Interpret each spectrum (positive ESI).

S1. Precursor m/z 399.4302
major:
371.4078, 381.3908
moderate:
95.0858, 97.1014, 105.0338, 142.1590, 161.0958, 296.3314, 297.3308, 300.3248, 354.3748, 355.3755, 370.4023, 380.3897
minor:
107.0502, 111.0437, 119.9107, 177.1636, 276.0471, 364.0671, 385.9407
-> Neutral losses: C2H7N to 354.3748. Fragments with one fitting formula: 142.1590 C9H20N+, 107.0502 C7H7O+, 97.1014 C7H13+, 95.0858 C7H11+. Retention 49.3 min.

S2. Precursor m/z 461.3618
major:
149.0231 [C8H5O3+]
moderate:
95.0855 [C7H11+], 97.1012 [C7H13+], 109.1012 [C8H13+], 123.1168 [C9H15+], 135.0805 [C9H11O+], 135.1169 [C10H15+], 137.1320 [C10H17+], 149.0598 [C9H9O2+], 163.1108 [C11H15O+], 232.2065, 403.4051, 443.4383
minor:
107.0855 [C8H11+], 111.1168 [C8H15+], 121.1011 [C9H13+], 123.0813 [C8H11O+], 137.0963 [C9H13O+], 149.0962 [C10H13O+], 149.1320 [C11H17+], 151.1489 [C11H19+], 163.1480 [C12H19+]
-> Tentative composition C29H49O4+. Retention 49.5 min.
Chance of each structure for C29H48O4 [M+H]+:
  1-O-decyl 2-O-undecyl benzene-1,2-dicarboxylate, CCCCCCCCCCCOC(=O)c1ccccc1C(=O)OCCCCCCCCCC 0.19
  something else 0.81

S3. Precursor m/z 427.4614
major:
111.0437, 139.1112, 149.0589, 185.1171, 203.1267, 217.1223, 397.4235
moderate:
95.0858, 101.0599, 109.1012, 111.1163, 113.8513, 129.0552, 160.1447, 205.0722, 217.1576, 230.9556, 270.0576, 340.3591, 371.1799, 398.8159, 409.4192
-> Fragments with one fitting formula: 160.1447 C7H18N3O+, 129.0552 C6H9O3+, 111.1163 C8H15+, 109.1012 C8H13+, 95.0858 C7H11+. Retention 49.6 min.

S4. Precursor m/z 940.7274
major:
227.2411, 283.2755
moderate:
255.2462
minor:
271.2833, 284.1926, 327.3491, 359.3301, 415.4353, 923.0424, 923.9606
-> The ion is C50H102NO14+. A better scan would help confirm this. Some main peaks are unassigned, so the spectrum may be mixed. Retention 49.6 min.

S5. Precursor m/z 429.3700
major:
201.1270 [C14H17O+], 429.3724 [C29H49O2+ (precursor)]
moderate:
173.0958 [C12H13O+]
minor:
177.0907, 219.1376 [C14H19O2+], 352.3929
-> Tentative composition C29H49O2+. Retention 49.7 min.

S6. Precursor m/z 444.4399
major:
115.0753 [C6H11O2+], 191.1064
moderate:
95.0857 [C7H11+], 97.0645 [C6H9O+], 97.1013 [C7H13+], 109.1011 [C8H13+], 111.1171 [C8H15+], 123.1164 [C9H15+], 135.0800, 192.1093, 357.3954, 386.3775, 387.3881, 426.3748, 426.4136
minor:
138.8236, 149.0599, 199.8669, 292.8016, 300.9429, 314.2740, 401.4725
-> Tentative composition C27H58NO3+. Retention 49.7 min.

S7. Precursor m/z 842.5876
major:
184.0732 [C5H15NO4P+], 235.0839 [C12H13NO4+•], 576.5051
moderate:
310.0797, 575.5011 [C37H67O4+]
minor:
95.0859 [C7H11+], 97.0759, 111.1157, 113.0559, 123.9343, 135.1169, 169.1323, 218.8712, 229.9916, 236.0887, 237.2209, 409.8204, 471.0972, 515.6945, 580.0269, 758.4468, 803.2689
-> Tentative composition C46H85NO10P+. Class: Glycerophospholipids. Retention 49.7 min.

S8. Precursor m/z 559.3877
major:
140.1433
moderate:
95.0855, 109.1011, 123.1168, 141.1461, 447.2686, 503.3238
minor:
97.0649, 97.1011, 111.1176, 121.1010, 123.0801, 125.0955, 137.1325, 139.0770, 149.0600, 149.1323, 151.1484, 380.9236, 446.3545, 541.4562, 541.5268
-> Neutral losses: C4H8 to 503.3238. Fragments with one fitting formula: 149.1323 C11H17+, 140.1433 C9H18N+, 137.1325 C10H17+, 123.1168 C9H15+, 121.1010 C9H13+, 109.1011 C8H13+, 97.1011 C7H13+, 95.0855 C7H11+. Ranked ion formulas (unconfirmed): C36H51N2O3+ (score 0.08, explains 78%). Retention 49.8 min.

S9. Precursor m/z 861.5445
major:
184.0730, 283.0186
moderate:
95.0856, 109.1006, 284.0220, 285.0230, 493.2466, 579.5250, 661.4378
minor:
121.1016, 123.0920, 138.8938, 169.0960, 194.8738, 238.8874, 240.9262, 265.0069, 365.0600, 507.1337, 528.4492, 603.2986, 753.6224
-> Fragments with one fitting formula: 123.0920 C7H11N2+, 121.1016 C9H13+, 109.1006 C8H13+, 95.0856 C7H11+. Retention 49.8 min.

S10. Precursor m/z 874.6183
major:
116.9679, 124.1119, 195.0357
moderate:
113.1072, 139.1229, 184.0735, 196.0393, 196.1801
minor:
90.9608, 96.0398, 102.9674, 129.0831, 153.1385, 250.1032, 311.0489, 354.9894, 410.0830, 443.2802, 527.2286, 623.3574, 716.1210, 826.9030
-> Fragments with one fitting formula: 139.1229 C8H15N2+, 124.1119 C8H14N+, 113.1072 C6H13N2+. Retention 50.1 min.

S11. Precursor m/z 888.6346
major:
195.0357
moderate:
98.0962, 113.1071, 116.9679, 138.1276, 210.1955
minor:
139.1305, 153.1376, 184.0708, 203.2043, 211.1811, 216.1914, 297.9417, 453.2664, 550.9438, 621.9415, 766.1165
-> Fragments with one fitting formula: 138.1276 C9H16N+, 113.1071 C6H13N2+, 98.0962 C6H12N+. Retention 50.1 min.

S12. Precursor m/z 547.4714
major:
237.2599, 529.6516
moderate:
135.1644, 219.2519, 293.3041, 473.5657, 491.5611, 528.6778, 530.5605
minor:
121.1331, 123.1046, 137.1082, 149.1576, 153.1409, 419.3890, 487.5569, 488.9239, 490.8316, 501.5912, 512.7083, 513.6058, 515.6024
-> The ion is C35H63O4+. A better scan would help confirm this. Retention 50.3 min.

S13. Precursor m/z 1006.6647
major:
264.2686 [C18H34N+]
moderate:
252.2685 [C17H34N+], 282.2792 [C18H36NO+], 520.5084
minor:
97.0285, 145.0495, 256.2634, 490.4985, 502.4983 [C34H64NO+], 504.5140 [C34H66NO+]
-> [M+H-H2O]+ of C52H97NO18; a weak lead is iGb3Cer d18:1/16:0, CCCCCCCCCCCCCC=CC(O)C(COC1OC(CO)C(OC2OC(CO)C(O)C(OC3OC(CO)C(O)C(O)C3O)C2O)C(O)C1O)NC(=O)CCCCCCCCCCCCCCC or something close to it. Class: Sphingolipids. Retention 50.3 min.
Chance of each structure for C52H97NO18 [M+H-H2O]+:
  CCCCCCCCCCCCCC=CC(O)C(COC1OC(CO)C(OC2OC(CO)C(OC3OC(CO)C(O)C(O)C3O)C(O)C2O)C(O)C1O)NC(=O)CCCCCCCCCCCCCCC 0.24
  iGb3Cer d18:1/16:0, CCCCCCCCCCCCCC=CC(O)C(COC1OC(CO)C(OC2OC(CO)C(O)C(OC3OC(CO)C(O)C(O)C3O)C2O)C(O)C1O)NC(=O)CCCCCCCCCCCCCCC 0.06
  CCCCCCCCCCCCCC=CC(O)C(COC1OC(COC2OC(COC3OC(CO)C(O)C(O)C3O)C(O)C(O)C2O)C(O)C(O)C1O)NC(=O)CCCCCCCCCCCCCCC 0.04
  something else 0.66

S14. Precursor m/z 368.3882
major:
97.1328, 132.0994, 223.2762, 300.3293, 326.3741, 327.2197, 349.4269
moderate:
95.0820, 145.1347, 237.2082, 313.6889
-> Tentative composition C24H50NO+. A better scan would help confirm this. Some main peaks are unassigned, so the spectrum may be mixed. Retention 50.3 min.

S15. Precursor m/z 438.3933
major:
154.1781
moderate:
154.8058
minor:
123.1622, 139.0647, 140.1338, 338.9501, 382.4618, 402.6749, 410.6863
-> The ion is C27H52NO3+. A better scan would help confirm this. Some main peaks are unassigned, so the spectrum may be mixed. Retention 50.3 min.

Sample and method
Organism or sample type: Homo sapiens
Instrument: LTQ Orbitrap Velos
Preparation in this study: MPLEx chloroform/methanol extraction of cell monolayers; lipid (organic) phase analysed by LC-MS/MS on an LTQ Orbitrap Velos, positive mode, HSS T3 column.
Sample: material: primary human airway epithelial cells; time: 12 h; method: lipidomics LC-MS/MS positive mode, HSS T3 column, LTQ Orbitrap Velos; treatment: mock infection
Project: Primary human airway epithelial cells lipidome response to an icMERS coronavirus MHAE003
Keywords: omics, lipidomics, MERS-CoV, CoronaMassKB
